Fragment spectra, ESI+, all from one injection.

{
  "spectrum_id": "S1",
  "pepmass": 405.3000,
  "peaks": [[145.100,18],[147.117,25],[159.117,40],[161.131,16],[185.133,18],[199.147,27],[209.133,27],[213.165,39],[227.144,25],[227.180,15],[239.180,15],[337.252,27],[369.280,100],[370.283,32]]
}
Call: Ion formula C25H41O4+; adduct and structure open. RT = 250 s

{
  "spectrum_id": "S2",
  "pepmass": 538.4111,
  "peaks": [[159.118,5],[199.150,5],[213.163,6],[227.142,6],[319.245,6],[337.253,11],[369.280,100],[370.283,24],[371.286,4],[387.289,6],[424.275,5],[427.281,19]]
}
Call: Best ion formula, uncertain: C31H56NO6+. Some main peaks are unassigned, so the spectrum may be mixed. RT = 250 s

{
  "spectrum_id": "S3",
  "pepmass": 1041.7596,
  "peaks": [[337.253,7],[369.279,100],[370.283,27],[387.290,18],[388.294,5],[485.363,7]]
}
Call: Best ion formula, uncertain: C62H105O12+. This ion alone may not settle the call. RT = 250 s.
Peaks: 337.253 C24H33O+; 369.279 C25H37O2+; 387.290 C25H39O3+; 485.363 C31H49O4+

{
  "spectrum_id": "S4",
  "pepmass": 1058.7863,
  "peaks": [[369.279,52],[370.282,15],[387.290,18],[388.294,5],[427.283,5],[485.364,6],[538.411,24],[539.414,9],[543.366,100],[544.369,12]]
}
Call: Best ion formula, uncertain: C62H108NO12+. This ion alone may not settle the call. Some main peaks are unassigned, so the spectrum may be mixed. RT = 250 s

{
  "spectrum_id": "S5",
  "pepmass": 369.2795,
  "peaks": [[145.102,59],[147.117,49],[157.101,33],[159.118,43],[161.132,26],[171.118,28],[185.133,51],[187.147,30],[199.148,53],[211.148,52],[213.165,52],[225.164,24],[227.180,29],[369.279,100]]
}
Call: Likely formula C25H40O4 ([M+H-2H2O]+, ion C25H37O2+). Likely class: Steroids and steroid derivatives. RT = 252 s.
Peaks: 145.102 C11H13+; 147.117 C11H15+; 157.101 C12H13+; 161.132 C12H17+; 185.133 C14H17+; 187.147 C14H19+; 199.148 C15H19+; 211.148 C16H19+; 225.164 C17H21+; 369.279 precursor

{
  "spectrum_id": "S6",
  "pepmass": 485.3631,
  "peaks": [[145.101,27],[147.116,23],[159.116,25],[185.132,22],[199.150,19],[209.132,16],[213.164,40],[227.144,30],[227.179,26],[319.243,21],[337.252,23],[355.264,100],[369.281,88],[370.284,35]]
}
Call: Likely formula C31H52O6 ([M+H-2H2O]+, ion C31H49O4+). Likely class: Steroids and steroid derivatives. RT = 253 s.
Peaks: 145.101 C11H13+; 147.116 C11H15+; 159.116 C12H15+; 185.132 C14H17+; 209.132 C16H17+; 213.164 C16H21+; 227.179 C17H23+; 337.252 C24H33O+; 355.264 C24H35O2+

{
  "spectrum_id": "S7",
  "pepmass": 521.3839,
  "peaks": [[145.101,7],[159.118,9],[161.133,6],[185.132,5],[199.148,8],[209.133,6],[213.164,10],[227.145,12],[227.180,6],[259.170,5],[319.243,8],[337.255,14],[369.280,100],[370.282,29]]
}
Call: Best ion formula, uncertain: C31H53O6+. Some main peaks are unassigned, so the spectrum may be mixed. RT = 253 s

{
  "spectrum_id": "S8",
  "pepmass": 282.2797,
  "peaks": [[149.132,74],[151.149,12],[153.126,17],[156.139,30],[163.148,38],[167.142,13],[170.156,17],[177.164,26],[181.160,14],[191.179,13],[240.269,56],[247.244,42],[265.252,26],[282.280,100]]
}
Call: Mass differences fit NH3 to 265.252, C2H2O to 240.269. RT = 258 s

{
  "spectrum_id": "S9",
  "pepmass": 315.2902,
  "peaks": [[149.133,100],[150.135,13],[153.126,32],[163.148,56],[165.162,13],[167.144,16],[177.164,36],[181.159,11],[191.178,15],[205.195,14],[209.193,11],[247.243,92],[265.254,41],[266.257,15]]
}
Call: Ion formula C19H39O3+; adduct and structure open. This ion alone may not settle the call. RT = 263 s

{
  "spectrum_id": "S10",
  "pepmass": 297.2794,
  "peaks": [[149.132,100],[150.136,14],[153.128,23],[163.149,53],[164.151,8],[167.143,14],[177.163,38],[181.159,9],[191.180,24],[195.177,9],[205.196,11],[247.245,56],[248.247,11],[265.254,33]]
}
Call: Likely formula C19H36O2 ([M+H]+, ion C19H37O2+). Likely class: Fatty Acyls. A better scan would help confirm this. RT = 263 s.
Peaks: 149.132 C11H17+; 153.128 C10H17O+; 163.149 C12H19+; 167.143 C11H19O+; 181.159 C12H21O+

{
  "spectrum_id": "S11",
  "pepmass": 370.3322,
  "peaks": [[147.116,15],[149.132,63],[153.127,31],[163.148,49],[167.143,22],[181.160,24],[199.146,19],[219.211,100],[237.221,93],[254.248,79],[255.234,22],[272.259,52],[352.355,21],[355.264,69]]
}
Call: Likely formula C22H43NO3 ([M+H]+, ion C22H44NO3+). RT = 264 s

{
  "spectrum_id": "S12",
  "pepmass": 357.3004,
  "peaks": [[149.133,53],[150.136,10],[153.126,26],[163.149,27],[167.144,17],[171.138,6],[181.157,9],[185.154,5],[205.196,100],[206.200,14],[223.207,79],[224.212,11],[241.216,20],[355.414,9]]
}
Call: Ion formula C21H41O4+; adduct and structure open. A better scan would help confirm this. RT = 273 s

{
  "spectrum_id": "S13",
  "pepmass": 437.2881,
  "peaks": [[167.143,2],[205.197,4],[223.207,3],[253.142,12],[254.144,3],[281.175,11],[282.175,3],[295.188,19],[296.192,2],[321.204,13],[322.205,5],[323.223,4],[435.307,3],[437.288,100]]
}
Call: Likely formula C23H42O6 ([M+Na]+, ion C23H42NaO6+). A better scan would help confirm this. RT = 273 s.
Peaks: 167.143 C11H19O+; 253.142 C14H21O4+; 281.175 C16H25O4+; 295.188 C15H28NaO4+; 321.204 C17H30NaO4+; 437.288 precursor

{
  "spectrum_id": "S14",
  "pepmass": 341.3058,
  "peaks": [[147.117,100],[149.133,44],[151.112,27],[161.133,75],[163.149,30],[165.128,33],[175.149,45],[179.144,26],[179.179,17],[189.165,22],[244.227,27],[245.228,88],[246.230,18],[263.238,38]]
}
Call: Best ion formula, uncertain: C21H41O3+. This ion alone may not settle the call. RT = 274 s.
Peaks: 147.117 C11H15+; 149.133 C11H17+; 151.112 C10H15O+; 161.133 C12H17+; 163.149 C12H19+; 165.128 C11H17O+; 175.149 C13H19+; 179.179 C13H23+

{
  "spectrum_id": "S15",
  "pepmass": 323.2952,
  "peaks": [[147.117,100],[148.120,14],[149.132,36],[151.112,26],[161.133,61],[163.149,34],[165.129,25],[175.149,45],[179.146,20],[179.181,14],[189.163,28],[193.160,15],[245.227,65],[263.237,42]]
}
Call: Tentatively the lipid FA 18:2 ester of isopropanol (C21H38O2, [M+H]+). RT = 275 s.
Peaks: 147.117 C11H15+; 149.132 C11H17+; 151.112 C10H15O+; 161.133 C12H17+; 163.149 C12H19+; 245.227 C18H29+ (C3H10O2 lost); 263.237 C18H31O+ (C3H8O lost)

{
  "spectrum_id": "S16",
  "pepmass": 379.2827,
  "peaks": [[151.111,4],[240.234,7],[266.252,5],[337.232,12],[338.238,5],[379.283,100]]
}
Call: Ion formula C21H40NaO4+; adduct and structure open. This ion alone may not settle the call. RT = 275 s

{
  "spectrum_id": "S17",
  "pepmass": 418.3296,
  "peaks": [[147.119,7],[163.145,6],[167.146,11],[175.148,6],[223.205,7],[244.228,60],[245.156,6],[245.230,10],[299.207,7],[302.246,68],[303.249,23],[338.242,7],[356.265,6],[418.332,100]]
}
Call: Unknown. RT = 279 s

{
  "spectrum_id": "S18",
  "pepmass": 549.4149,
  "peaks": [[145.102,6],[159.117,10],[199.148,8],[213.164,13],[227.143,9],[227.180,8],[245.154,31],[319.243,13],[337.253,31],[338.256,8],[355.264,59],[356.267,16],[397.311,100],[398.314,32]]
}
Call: Likely formula C33H56O6 ([M+H]+, ion C33H57O6+). Some main peaks are unassigned, so the spectrum may be mixed. RT = 281 s

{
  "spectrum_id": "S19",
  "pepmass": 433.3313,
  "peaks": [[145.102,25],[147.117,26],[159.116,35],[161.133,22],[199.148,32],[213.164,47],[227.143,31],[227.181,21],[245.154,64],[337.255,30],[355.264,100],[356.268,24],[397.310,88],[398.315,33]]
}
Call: Ion formula C27H45O4+; adduct and structure open. Likely class: Steroids and steroid derivatives. RT = 284 s.
Chance of each structure for C27H46O5 [M+H-H2O]+: CC(C)OC(=O)CCC(C)C1CCC2C3C(O)CC4CC(O)CCC4(C)C3CC(O)C12C (0.39); CCCOC(=O)CCC(C)C1CCC2C3C(O)CC4CC(O)CCC4(C)C3CC(O)C12C (0.12); CC(C)OC1CC2CC(O)CCC2(C)C2CC(O)C3(C)C(C(C)CCC(=O)O)CCC3C12 (0.04); CC(C)OC1CCC2(C)C(C1)CC(O)C1C2CC(O)C2(C)C(C(C)CCC(=O)O)CCC12 (0.04); something else (0.41)
Peaks: 145.102 C11H13+; 147.117 C11H15+; 159.116 C12H15+; 161.133 C12H17+; 199.148 C15H19+; 213.164 C16H21+; 227.143 C16H19O+; 245.154 C16H21O2+; 397.310 C27H41O2+ (2 H2O lost)

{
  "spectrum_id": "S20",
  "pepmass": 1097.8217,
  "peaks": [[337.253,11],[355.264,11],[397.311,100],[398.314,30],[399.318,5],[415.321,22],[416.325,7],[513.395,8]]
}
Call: Likely formula C33H56O6 ([2M+H]+, ion C66H113O12+). This ion alone may not settle the call. RT = 285 s.
Peaks: 337.253 C24H33O+; 355.264 C24H35O2+; 397.311 C27H41O2+; 415.321 C27H43O3+; 513.395 C33H53O4+

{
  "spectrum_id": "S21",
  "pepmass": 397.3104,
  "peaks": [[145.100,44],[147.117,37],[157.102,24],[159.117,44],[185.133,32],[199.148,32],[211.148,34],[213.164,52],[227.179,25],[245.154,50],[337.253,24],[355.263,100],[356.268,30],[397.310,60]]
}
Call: Best ion formula, uncertain: C27H41O2+. RT = 285 s.
Peaks: 145.100 C11H13+; 147.117 C11H15+; 157.102 C12H13+; 159.117 C12H15+; 185.133 C14H17+; 199.148 C15H19+; 211.148 C16H19+; 213.164 C16H21+; 227.179 C17H23+; 245.154 C16H21O2+; 337.253 C24H33O+ (C3H8O lost); 355.263 C24H35O2+ (C3H6 lost); 397.310 precursor

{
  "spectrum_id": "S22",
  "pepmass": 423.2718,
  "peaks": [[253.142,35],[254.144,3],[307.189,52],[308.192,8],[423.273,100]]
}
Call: Best ion formula, uncertain: C22H40NaO6+. A better scan would help confirm this. RT = 286 s

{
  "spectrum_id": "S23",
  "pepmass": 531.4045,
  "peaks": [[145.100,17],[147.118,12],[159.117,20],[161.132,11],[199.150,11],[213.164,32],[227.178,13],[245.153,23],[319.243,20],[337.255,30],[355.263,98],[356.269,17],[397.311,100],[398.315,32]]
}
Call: Ion formula C33H55O5+; adduct and structure open. RT = 288 s

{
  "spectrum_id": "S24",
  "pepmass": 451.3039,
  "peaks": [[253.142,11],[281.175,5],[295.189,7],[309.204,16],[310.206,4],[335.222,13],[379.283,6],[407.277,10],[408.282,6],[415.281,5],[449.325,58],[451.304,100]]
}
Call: Ion formula C24H44NaO6+; adduct and structure open. A better scan would help confirm this. RT = 293 s

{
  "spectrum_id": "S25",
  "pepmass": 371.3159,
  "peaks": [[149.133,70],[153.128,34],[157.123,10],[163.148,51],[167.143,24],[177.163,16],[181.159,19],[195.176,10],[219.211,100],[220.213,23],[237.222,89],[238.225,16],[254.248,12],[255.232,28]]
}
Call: Ion formula C22H43O4+; adduct and structure open. Likely class: Fatty Acyls. RT = 294 s.
Peaks: 149.133 C11H17+; 153.128 C10H17O+; 157.123 C9H17O2+; 163.148 C12H19+; 167.143 C11H19O+; 177.163 C13H21+; 181.159 C12H21O+; 237.222 C16H29O+; 255.232 C16H31O2+

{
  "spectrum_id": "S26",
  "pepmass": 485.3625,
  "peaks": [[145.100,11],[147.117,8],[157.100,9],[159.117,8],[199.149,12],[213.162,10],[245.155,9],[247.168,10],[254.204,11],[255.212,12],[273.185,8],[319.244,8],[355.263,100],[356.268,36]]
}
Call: Best ion formula, uncertain: C31H49O4+. This ion alone may not settle the call. RT = 295 s.
Peaks: 145.100 C11H13+; 147.117 C11H15+; 157.100 C12H13+; 159.117 C12H15+; 247.168 C16H23O2+; 273.185 C18H25O2+; 355.263 C24H35O2+

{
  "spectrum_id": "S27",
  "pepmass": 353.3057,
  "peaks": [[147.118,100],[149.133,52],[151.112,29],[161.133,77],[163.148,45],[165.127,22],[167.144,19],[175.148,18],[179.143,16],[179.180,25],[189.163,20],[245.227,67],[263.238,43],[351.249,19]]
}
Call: Likely formula C22H40O3 ([M+H]+, ion C22H41O3+). RT = 296 s

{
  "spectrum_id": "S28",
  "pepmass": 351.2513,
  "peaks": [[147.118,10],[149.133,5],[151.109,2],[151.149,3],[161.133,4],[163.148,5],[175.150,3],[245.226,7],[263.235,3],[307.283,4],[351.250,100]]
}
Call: Best ion formula, uncertain: C19H36NaO4+. This ion alone may not settle the call. RT = 301 s

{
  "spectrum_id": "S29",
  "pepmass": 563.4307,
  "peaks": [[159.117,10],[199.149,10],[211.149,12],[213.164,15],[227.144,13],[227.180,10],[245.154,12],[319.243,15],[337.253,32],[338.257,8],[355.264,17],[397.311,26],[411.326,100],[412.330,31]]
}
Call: Likely formula C34H58O6 ([M+H]+, ion C34H59O6+). Some main peaks are unassigned, so the spectrum may be mixed. RT = 304 s

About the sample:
Instrument: maXis
Material: synthetic acyl ester mixture with fatty acid C6:0
Method: LC-MS/MS, maXis Q-ToF, positive mode
Run type: standard
Dataset: Synthetic mixtures of acyl esters
MassIVE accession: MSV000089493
